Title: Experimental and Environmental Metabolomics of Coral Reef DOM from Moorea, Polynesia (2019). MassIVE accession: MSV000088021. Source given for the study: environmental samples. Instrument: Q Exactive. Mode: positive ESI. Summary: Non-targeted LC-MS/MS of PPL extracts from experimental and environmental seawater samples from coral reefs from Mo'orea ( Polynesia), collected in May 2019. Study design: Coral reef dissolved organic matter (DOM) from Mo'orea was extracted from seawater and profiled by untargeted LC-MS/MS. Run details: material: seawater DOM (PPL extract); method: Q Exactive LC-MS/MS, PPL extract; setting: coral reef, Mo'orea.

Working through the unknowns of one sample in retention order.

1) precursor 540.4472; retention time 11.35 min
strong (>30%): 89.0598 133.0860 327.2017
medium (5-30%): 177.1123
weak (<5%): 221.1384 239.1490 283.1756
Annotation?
[M+NH4]+ of C28H58O8; a weak lead is CCCCCCCCCCCCCCOCCOCCOCCOCCOCCOCCOCCO or something close to it.
Candidates for C28H58O8 [M+NH4]+, with the chance of each: CCCCCCCCCCCCCCOCCOCCOCCOCCOCCOCCOCCO, p=61%; not listed, p=39%
Assigned peaks: 327.2017 C14H31O8+

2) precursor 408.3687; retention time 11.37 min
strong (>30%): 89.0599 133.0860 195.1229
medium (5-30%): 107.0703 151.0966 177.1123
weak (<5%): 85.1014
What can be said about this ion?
[M+NH4]+ of C22H46O5; a weak lead is 2-[2-[2-(2-tetradecoxyethoxy)ethoxy]ethoxy]ethanol, CCCCCCCCCCCCCCOCCOCCOCCOCCO or something close to it.
Candidates for C22H46O5 [M+NH4]+, with the chance of each: 2-[2-[2-(2-tetradecoxyethoxy)ethoxy]ethoxy]ethanol, CCCCCCCCCCCCCCOCCOCCOCCOCCO, p=65%; not listed, p=35%
Assigned peaks: 195.1229 C8H19O5+; 151.0966 C6H15O4+; 107.0703 C4H11O3+; 85.1014 C6H13+

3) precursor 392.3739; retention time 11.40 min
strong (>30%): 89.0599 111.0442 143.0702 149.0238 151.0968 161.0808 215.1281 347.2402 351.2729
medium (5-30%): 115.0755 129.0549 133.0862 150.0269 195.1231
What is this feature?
[M+NH4]+ of C22H46O4; a weak lead is 2-[2-(2-hexadecoxyethoxy)ethoxy]ethanol, CCCCCCCCCCCCCCCCOCCOCCOCCO or something close to it.

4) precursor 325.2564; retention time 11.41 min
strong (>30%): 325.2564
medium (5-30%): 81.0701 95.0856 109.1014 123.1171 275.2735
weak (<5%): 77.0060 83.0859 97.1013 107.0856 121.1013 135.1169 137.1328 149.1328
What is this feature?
Ion formula probably C20H37OS+.
Assigned peaks: 325.2564 C20H37OS+ precursor; 275.2735 C20H35+ (H2OS lost); 149.1328 C11H17+; 137.1328 C10H17+; 135.1169 C10H15+; 123.1171 C9H15+; 121.1013 C9H13+; 109.1014 C8H13+; 107.0856 C8H11+; 97.1013 C7H13+; 95.0856 C7H11+; 83.0859 C6H11+; 81.0701 C6H9+; 77.0060 C2H5OS+

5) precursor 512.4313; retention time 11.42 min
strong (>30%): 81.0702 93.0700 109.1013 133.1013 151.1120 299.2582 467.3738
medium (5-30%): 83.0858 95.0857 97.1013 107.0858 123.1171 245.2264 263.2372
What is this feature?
The ion is C30H58NO5+. A better scan would help confirm this.
Assigned peaks: 467.3738 C28H51O5+ (C2H7N lost); 299.2582 C18H35O3+; 263.2372 C18H31O+; 245.2264 C18H29+; 151.1120 C10H15O+; 133.1013 C10H13+; 123.1171 C9H15+; 109.1013 C8H13+; 107.0858 C8H11+; 97.1013 C7H13+; 95.0857 C7H11+; 93.0700 C7H9+; 83.0858 C6H11+; 81.0702 C6H9+

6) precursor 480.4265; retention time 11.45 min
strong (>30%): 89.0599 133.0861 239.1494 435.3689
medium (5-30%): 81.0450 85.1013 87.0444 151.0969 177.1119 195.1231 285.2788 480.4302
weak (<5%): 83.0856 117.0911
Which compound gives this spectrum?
[M+NH4]+ of C26H54O6; a weak lead is 2-[2-[2-[2-(2-hexadecoxyethoxy)ethoxy]ethoxy]ethoxy]ethanol, CCCCCCCCCCCCCCCCOCCOCCOCCOCCOCCO or something close to it.
Candidates for C26H54O6 [M+NH4]+, with the chance of each: 2-[2-[2-[2-(2-hexadecoxyethoxy)ethoxy]ethoxy]ethoxy]ethanol, CCCCCCCCCCCCCCCCOCCOCCOCCOCCOCCO, p=56%; not listed, p=44%
Assigned peaks: 480.4302 C26H58NO6+ precursor; 435.3689 C24H51O6+ (C2H7N lost); 239.1494 C10H23O6+; 195.1231 C8H19O5+; 151.0969 C6H15O4+; 117.0911 C6H13O2+; 87.0444 C4H7O2+; 85.1013 C6H13+; 83.0856 C6H11+

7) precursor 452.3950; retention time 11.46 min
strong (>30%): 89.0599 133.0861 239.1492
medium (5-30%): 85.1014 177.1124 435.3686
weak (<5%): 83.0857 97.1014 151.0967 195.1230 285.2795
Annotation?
[M+NH4]+ of C24H50O6; probably CCCCCCCCCCCCCCOCCOCCOCCOCCOCCO or a near isomer. Class: Organooxygen compounds.
Candidates for C24H50O6 [M+NH4]+, with the chance of each: CCCCCCCCCCCCCCOCCOCCOCCOCCOCCO, p=73%; not listed, p=27%
Assigned peaks: 435.3686 C24H51O6+ (NH3 lost); 239.1492 C10H23O6+; 151.0967 C6H15O4+; 97.1014 C7H13+; 85.1014 C6H13+

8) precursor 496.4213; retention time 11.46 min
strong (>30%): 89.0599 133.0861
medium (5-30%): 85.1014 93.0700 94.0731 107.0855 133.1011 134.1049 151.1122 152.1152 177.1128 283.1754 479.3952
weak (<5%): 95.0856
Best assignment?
Ion formula probably C26H58NO7+.
Candidates for C26H54O7 [M+NH4]+, with the chance of each: 3,6,9,12,15,18-Hexaoxadotriacontan-1-ol, CCCCCCCCCCCCCCOCCOCCOCCOCCOCCOCCO, p=38%; not listed, p=62%
Assigned peaks: 479.3952 C26H55O7+ (NH3 lost); 283.1754 C12H27O7+; 151.1122 C10H15O+; 133.1011 C10H13+; 107.0855 C8H11+; 95.0856 C7H11+; 93.0700 C7H9+; 85.1014 C6H13+
